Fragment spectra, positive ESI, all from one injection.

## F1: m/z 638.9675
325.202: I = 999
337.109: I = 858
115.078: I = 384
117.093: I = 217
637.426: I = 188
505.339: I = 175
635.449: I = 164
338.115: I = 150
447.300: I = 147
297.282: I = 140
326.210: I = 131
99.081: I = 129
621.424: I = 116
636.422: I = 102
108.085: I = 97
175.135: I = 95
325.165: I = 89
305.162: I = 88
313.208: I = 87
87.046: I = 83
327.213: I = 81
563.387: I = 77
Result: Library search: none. Formula: undetermined. Small ions: 115.078 C6H11O2+, 87.046 C4H7O2+. RT = 522 s

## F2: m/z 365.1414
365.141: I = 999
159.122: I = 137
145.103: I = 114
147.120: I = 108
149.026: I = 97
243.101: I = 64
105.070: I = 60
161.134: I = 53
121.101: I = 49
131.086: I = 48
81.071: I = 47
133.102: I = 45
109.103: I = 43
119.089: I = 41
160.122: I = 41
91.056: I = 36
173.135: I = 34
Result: Tentative composition C22H21O5+. RT = 527 s

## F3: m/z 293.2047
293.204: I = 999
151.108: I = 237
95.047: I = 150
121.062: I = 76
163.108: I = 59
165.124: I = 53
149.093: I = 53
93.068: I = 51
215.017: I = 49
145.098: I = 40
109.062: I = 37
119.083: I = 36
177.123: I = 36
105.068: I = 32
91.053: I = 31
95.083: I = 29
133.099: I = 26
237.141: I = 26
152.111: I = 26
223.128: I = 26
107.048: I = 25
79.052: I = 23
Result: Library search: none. Formula candidates: C13H29N2O5+ (84% of fragment height). Losses from the precursor: C4H8 to 237.141. RT = 375 s

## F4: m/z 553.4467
133.090: I = 999
89.063: I = 735
177.118: I = 422
85.104: I = 192
551.369: I = 155
71.089: I = 127
371.240: I = 83 C15H35N2O8+ (loss of C13H26)
134.093: I = 73
111.120: I = 59
221.145: I = 56
117.096: I = 56
296.201: I = 46 C20H26NO+
178.119: I = 43
87.049: I = 42
384.257: I = 40
227.242: I = 39
362.248: I = 38
553.446: I = 36 precursor
340.228: I = 33
127.151: I = 31
113.135: I = 30
Result: Tentative composition C28H61N2O8+. Another ion of the same compound would help confirm this. RT = 439 s

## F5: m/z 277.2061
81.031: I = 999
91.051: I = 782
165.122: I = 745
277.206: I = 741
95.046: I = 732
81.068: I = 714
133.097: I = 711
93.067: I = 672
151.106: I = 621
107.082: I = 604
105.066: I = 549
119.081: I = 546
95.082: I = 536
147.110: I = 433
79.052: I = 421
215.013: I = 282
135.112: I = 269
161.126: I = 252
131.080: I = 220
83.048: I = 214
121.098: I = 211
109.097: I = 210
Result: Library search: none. Formula: undetermined. RT = 407 s

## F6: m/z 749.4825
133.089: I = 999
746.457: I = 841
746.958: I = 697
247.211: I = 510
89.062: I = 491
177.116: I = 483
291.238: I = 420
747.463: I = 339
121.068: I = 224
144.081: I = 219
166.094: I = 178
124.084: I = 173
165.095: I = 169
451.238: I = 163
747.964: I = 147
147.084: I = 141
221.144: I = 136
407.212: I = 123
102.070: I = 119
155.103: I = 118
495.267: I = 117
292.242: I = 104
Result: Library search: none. Formula: undetermined. Small ions: 89.062 C4H9O2+. Often a marker: 89.062 (polyethylene glycol unit); isomers are possible. RT = 418 s

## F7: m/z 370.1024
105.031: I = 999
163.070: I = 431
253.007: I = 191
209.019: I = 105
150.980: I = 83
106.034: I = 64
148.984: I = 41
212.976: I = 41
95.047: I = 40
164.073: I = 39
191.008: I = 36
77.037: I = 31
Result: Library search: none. Formula candidates: C16H18F2N3O3S+ (89% of fragment height). If right, neutral C16H17F2N3O3S, [M+H]+. If C16H18F2N3O3S+: peaks explained: 253.007 C10H6FN2O3S+, 150.980 C3HF2N2OS+, 148.984 C3H2FN2O2S+, 105.031 C2H5N2O3+. RT = 396 s

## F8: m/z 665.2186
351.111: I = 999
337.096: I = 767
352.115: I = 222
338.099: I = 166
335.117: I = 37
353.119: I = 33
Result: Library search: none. Formula candidates: C42H33O8+ (94% of fragment height). RT = 382 s

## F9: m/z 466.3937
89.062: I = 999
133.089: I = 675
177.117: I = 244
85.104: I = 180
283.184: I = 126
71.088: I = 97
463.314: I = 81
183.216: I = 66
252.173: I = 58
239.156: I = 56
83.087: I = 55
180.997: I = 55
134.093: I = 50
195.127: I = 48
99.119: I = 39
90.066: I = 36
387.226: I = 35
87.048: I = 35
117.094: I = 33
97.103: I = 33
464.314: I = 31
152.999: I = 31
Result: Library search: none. Formula: undetermined. Small ions: 83.087 C6H11+, 71.088 C5H11+. RT = 458 s

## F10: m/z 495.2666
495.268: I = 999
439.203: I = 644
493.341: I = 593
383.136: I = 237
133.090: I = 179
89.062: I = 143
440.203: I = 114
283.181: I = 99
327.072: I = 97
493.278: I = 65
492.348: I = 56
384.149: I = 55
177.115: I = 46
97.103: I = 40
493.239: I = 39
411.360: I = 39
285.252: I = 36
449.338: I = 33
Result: [M+H]+ of C30H39O4P; best candidate, uncertain: tris(4-tert-butylphenyl) phosphate, CC(C)(C)c1ccc(OP(=O)(Oc2ccc(C(C)(C)C)cc2)Oc2ccc(C(C)(C)C)cc2)cc1. RT = 480 s

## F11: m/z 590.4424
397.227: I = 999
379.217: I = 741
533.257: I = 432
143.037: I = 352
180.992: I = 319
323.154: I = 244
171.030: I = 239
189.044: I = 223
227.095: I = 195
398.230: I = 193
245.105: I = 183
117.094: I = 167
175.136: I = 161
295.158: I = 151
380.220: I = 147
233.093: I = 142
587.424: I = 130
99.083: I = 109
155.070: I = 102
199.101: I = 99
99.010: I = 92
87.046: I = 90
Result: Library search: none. Formula: undetermined. Small ions: 117.094 C6H13O2+, 99.083 C6H11O+, 87.046 C4H7O2+. RT = 501 s

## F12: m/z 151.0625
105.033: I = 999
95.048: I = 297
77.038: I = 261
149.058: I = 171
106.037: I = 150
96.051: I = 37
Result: Likely formula C6H6N4O ([M+H]+, ion C6H7N4O+). This scan alone may not settle the call. RT = 362 s

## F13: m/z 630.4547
117.093: I = 999 C6H13O2+
505.342: I = 718
447.300: I = 687
175.135: I = 666 C9H19O3+
389.257: I = 662
313.205: I = 437 C17H29O5+
563.386: I = 428
233.179: I = 384
621.429: I = 374
157.108: I = 296
99.081: I = 292 C6H11O+
255.160: I = 286
115.077: I = 246 C6H11O2+
331.217: I = 246
506.345: I = 214
325.203: I = 194
371.251: I = 174
186.127: I = 149
627.435: I = 141
87.045: I = 134 C4H7O2+
108.087: I = 130
390.254: I = 129 C19H36NO7+
Result: Tentative composition C32H65NNaO9+. Another ion of the same compound would help confirm this. RT = 518 s

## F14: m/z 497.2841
497.283: I = 999 precursor
441.218: I = 412 C24H35NaO4P+ (loss of C4H8)
385.155: I = 132 C20H27NaO4P+ (loss of C8H16)
494.576: I = 125
442.219: I = 92
495.583: I = 62
495.269: I = 37
277.218: I = 33
495.377: I = 33
386.156: I = 32
95.088: I = 31
443.227: I = 31
111.086: I = 25
81.071: I = 20 C6H9+
269.145: I = 19
495.339: I = 17
139.080: I = 17
109.104: I = 16
161.135: I = 16
149.135: I = 16
329.093: I = 15
123.120: I = 14
Result: Likely formula C28H43O4P ([M+Na]+, ion C28H43NaO4P+). Likely class: Organic phosphoric acids and derivatives. Another ion of the same compound would help confirm this. RT = 491 s

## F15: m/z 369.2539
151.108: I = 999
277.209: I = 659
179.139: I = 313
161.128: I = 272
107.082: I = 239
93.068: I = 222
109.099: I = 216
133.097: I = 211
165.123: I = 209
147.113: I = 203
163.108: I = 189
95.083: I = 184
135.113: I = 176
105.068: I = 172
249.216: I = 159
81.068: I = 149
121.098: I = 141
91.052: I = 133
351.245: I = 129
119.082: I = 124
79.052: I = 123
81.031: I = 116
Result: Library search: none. Formula: undetermined. Losses from the precursor: H2O to 351.245. RT = 380 s

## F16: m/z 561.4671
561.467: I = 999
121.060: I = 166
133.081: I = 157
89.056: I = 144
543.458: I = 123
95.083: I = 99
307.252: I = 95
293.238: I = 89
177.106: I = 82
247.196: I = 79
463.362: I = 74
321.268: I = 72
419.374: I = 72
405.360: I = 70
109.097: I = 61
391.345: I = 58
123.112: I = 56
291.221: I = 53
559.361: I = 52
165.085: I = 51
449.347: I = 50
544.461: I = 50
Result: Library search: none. Formula: undetermined. Losses from the precursor: H2O to 543.458. RT = 412 s

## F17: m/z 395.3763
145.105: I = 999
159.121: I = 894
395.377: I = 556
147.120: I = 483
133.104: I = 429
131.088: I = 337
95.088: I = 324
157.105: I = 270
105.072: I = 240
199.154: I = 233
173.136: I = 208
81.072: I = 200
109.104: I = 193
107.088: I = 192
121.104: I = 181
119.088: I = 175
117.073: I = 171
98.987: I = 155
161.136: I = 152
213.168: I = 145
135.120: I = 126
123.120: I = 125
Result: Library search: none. Formula: undetermined. RT = 468 s

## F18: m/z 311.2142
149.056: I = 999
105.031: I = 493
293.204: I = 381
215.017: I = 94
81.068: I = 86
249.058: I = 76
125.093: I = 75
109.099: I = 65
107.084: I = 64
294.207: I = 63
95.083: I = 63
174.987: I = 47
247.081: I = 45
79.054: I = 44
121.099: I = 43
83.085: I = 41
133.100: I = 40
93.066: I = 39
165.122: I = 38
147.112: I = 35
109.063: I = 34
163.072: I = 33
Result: Tentative composition C18H29O4+. What was isolated is the M+2 isotope of that ion. RT = 377 s

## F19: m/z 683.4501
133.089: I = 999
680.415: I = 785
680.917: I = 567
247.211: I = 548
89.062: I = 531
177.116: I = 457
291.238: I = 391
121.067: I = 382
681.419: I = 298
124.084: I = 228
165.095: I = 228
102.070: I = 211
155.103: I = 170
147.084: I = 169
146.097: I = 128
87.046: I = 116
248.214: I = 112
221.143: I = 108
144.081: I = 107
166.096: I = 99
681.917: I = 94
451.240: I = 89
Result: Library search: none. Formula: undetermined. Small ions: 87.046 C4H7O2+. RT = 417 s

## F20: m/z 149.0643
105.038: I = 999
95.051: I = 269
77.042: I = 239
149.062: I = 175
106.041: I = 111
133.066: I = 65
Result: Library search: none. Formula candidates: C6H13O2S+ (77% of fragment height). RT = 425 s

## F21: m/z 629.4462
115.078: I = 999 C6H11O2+
387.239: I = 220
267.018: I = 184
627.440: I = 171
117.092: I = 166 C6H13O2+
445.280: I = 145
311.187: I = 110
173.121: I = 110
156.101: I = 109
329.199: I = 106
503.324: I = 102
157.126: I = 102
116.081: I = 93
325.204: I = 84
447.287: I = 79
175.136: I = 78 C9H19O3+
249.011: I = 76
561.369: I = 76
369.232: I = 73 C20H33O6+
285.028: I = 72
626.429: I = 69
149.059: I = 63 C7H10NaO2+
Result: Tentative composition C36H62NaO7+. This scan alone may not settle the call. RT = 523 s

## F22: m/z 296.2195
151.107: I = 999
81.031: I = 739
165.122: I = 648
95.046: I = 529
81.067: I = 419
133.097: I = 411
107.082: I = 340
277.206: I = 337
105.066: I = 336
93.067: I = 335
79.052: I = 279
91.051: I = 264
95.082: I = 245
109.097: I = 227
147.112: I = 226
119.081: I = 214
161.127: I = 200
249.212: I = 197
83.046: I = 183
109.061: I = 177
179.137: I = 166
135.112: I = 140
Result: Tentative composition C17H30NO3+. This scan alone may not settle the call. Much of the strong signal is not assigned to this ion. RT = 408 s

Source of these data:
Organism: Homo sapiens
Mass spectrometer: maXis
Preparation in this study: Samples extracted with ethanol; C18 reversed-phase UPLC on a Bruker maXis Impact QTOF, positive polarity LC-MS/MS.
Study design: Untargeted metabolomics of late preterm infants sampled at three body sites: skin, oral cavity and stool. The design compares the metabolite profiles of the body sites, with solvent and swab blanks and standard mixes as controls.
Method: C18 RP-UPLC maXis Impact positive mode
Clinical group: healthy late preterm infant
Material: oral cavity swab
Accession: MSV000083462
